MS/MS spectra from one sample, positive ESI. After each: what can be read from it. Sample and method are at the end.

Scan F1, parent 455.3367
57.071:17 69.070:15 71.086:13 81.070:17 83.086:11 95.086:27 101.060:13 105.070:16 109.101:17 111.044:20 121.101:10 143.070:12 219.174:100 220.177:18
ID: Formula candidates: C26H47O6+ 0.87. If right, neutral C26H46O6, [M+H]+. If C26H47O6+: fragments: 219.174 C15H23O+, 143.070 C7H11O3+, 121.101 C9H13+, 111.044 C6H7O2+, 109.101 C8H13+, 105.070 C8H9+, 101.060 C5H9O2+, 95.086 C7H11+, 83.086 C6H11+, 81.070 C6H9+, 71.086 C5H11+, 69.070 C5H9+, 57.071 C4H9+. tR 58.4 min.

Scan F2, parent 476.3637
57.071:6[C4H9+] 81.070:5[C6H9+] 94.065:7[C6H8N+] 95.086:7[C7H11+] 109.101:4[C8H13+] 119.060:12[C7H7N2+] 195.091:25[C13H11N2+] 196.095:4 212.118:100[C13H14N3+] 213.121:15 254.284:5[C17H36N+] 307.109:6 363.171:5 476.363:25[C31H46N3O+ (precursor)]
ID: Best ion formula, uncertain: C31H46N3O+. Confidence 0.58. tR 58.4 min.

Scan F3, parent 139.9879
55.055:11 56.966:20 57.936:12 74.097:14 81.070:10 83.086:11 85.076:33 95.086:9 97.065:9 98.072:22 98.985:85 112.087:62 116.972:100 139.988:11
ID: No annotation. tR 58.4 min.

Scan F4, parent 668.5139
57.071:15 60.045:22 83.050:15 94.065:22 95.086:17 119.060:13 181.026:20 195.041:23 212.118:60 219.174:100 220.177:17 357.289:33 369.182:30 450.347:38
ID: Low-mass fragments fit 119.060 C7H7N2+, 95.086 C7H11+, 94.065 C6H8N+, 83.050 C5H7O+. tR 58.4 min.

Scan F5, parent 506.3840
57.071:21[C4H9+] 71.086:16[C5H11+] 81.070:33[C6H9+] 83.086:19[C6H11+] 93.070:28[C7H9+] 95.086:36[C7H11+] 107.086:20[C8H11+] 109.101:20[C8H13+] 121.101:18[C9H13+] 161.132:16[C12H17+] 212.118:26 219.174:100[C15H23O+] 220.178:16 288.149:46
ID: Ion C30H52NO5+, likely [M+NH4]+ of C30H48O5; structure open. Confidence 0.78. tR 58.4 min.

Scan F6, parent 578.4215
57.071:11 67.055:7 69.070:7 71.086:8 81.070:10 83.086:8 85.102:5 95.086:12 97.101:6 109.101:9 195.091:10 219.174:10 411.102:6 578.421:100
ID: Low-mass fragments fit 109.101 C8H13+, 97.101 C7H13+, 95.086 C7H11+, 85.102 C6H13+, 83.086 C6H11+, 81.070 C6H9+, 71.086 C5H11+. tR 58.4 min.

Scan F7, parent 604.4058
57.071:30[C4H9+] 81.070:36[C6H9+] 95.086:42[C7H11+] 101.060:30[C5H9O2+] 109.101:27[C8H13+] 111.044:68[C6H7O2+] 129.055:48[C6H9O3+] 165.091:25[C10H13O2+] 185.081:100[C9H13O4+] 203.091:40[C9H15O5+] 219.174:28[C15H23O+] 313.273:54[C19H37O3+] 441.321:84[C25H45O6+ (C6H13NO4 lost)] 442.324:25
ID: Best ion formula, uncertain: C31H58NO10+. tR 58.4 min.

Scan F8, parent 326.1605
57.071:8[C4H9+] 62.061:9[C2H8NO+] 71.086:5[C5H11+] 81.070:6[C6H9+] 83.086:4[C6H11+] 88.022:100[C3H6NS+] 88.076:23[C4H10NO+] 89.060:6 95.086:9[C7H11+] 98.984:28 109.101:5[C8H13+] 119.994:11[C3H6NS2+] 284.294:30 285.298:8
ID: Ion C17H28NOS2+, likely [M+H]+ of C17H27NOS2; structure open. Confidence 0.87. tR 58.4 min.
Candidates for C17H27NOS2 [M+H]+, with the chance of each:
- CN(C)C(=S)Sc1cc(C(C)(C)C)c(O)c(C(C)(C)C)c1 0.58
- not listed 0.42

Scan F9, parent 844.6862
60.045:100[C2H6NO+] 73.065:13[C4H9O+] 81.070:26[C6H9+] 95.086:21[C7H11+] 109.101:14[C8H13+] 119.086:14[C9H11+] 121.101:16[C9H13+] 133.101:16[C10H13+] 219.174:66[C15H23O+] 220.178:19 262.253:72[C18H32N+] 280.263:65[C18H34NO+] 298.274:31[C18H36NO2+] 664.624:18[C42H82NO4+ (C6H12O6 lost)]
ID: A weak lead: HexCer 42:1;O4, C48H93NO10, [M+H]+. Confidence 0.60. tR 58.4 min.

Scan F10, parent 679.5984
70.066:36[C4H8N+] 81.070:8[C6H9+] 83.086:6[C6H11+] 89.060:6 95.086:8[C7H11+] 109.101:6[C8H13+] 115.087:100[C5H11N2O+] 116.071:8[C5H10NO2+] 116.090:6 184.073:20[C9H12O4+•] 219.174:22[C15H23O+] 309.278:18 361.321:6[C23H41N2O+] 379.331:8[C23H43N2O2+]
ID: [M+H]+ of C41H78N2O5; a weak lead is CCCCCCCCC=CCCCCCCCC(=O)OC(CCCCCCCCC)CCCCCCCC(=O)NC(CCCN)C(=O)O or something close to it. Class: Carboxylic acids and derivatives. Confidence 0.52. tR 58.3 min.

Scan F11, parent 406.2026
57.071:15[C4H9+] 71.086:14[C5H11+] 81.070:6[C6H9+] 85.102:8[C6H13+] 89.060:4 94.066:5[C6H8N+] 95.086:6[C7H11+] 109.101:5[C8H13+] 119.060:6[C7H7N2+] 195.092:8[C13H11N2+] 212.118:100[C13H14N3+ (C13H10N2 lost)] 213.121:14 313.144:7[C20H17N4+ (C6H7N lost)] 406.203:5[C26H24N5+ (precursor)]
ID: Best ion formula, uncertain: C26H24N5+. Confidence 0.54. tR 58.4 min.

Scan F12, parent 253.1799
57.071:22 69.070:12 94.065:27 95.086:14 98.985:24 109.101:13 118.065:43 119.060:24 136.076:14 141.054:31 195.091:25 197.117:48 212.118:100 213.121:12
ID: Ion C15H25O3+, likely [M+H]+ of C15H24O3; structure open. Some main peaks are unassigned, so the spectrum may be mixed. tR 58.4 min.

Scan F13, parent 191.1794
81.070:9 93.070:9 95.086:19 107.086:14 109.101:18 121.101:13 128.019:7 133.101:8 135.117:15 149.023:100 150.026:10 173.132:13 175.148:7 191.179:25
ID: Composition C14H23+; not identified further. tR 58.4 min.

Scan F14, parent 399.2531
57.071:73[C4H9+] 67.055:39[C5H7+] 69.071:39[C5H9+] 81.070:63[C6H9+] 95.086:71[C7H11+] 109.101:56[C8H13+] 121.065:56[C8H9O+] 135.117:41[C10H15+] 144.102:46 147.117:55[C11H15+] 161.132:48[C12H17+] 283.169:100[C19H23O2+ (C6H12O2 lost)] 339.232:48[C23H31O2+ (C2H4O2 lost)] 385.237:47[C24H33O4+ (CH2 lost)]
ID: Best ion formula, uncertain: C25H35O4+. Confidence 0.87. tR 58.4 min.
Candidates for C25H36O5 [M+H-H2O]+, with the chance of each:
- manoalide, CC(=CCCC1=CCC(C2=CC(=O)OC2O)OC1O)CCC1=C(C)CCCC1(C)C 0.21
- not listed 0.79

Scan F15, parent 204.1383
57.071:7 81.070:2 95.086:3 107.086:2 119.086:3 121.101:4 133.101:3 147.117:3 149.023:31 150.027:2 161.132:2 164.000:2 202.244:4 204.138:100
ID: Best ion formula, uncertain: C13H18NO+. tR 58.4 min.

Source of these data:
Species: Nelumbo nucifera
MS platform: Q Exactive
Study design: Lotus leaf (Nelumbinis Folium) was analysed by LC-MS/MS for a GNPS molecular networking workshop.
Method: Q Exactive
Material: leaf
Dataset: Workshop molecular network
Keywords: Lotus leaf (Nelumbinis Folium), GNPS
MassIVE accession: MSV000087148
